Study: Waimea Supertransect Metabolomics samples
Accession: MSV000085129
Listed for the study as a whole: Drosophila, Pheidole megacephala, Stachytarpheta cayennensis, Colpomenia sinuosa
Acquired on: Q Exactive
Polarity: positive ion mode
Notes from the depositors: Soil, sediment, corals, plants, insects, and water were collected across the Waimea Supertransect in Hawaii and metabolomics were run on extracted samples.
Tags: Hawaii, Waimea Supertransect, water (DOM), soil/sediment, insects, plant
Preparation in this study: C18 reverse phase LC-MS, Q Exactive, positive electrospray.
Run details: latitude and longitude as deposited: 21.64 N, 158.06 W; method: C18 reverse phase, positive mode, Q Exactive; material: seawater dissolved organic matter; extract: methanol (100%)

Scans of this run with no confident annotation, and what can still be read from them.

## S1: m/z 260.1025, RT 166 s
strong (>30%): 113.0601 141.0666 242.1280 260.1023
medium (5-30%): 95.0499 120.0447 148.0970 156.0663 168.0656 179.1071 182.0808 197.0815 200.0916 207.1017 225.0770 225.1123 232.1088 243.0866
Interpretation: Mass differences fit CO to 232.1088. Small ions: 156.0663 C7H10NO3+, 148.0970 C6H14NO3+, 141.0666 C6H9N2O2+, 113.0601 C6H9O2+, 95.0499 C6H7O+. No confident formula. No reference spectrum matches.

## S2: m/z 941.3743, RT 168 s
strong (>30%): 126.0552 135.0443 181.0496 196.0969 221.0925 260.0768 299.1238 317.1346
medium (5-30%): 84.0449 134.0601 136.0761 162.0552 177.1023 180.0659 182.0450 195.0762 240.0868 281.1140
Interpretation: Small ions: 136.0761 C8H10NO+, 84.0449 C4H6NO+. No confident formula. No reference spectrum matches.

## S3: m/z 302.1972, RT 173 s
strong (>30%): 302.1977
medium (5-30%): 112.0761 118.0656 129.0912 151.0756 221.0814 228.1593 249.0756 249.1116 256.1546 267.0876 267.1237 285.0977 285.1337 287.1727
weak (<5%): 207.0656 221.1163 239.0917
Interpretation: Small ions: 112.0761 C6H10NO+. No confident formula. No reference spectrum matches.
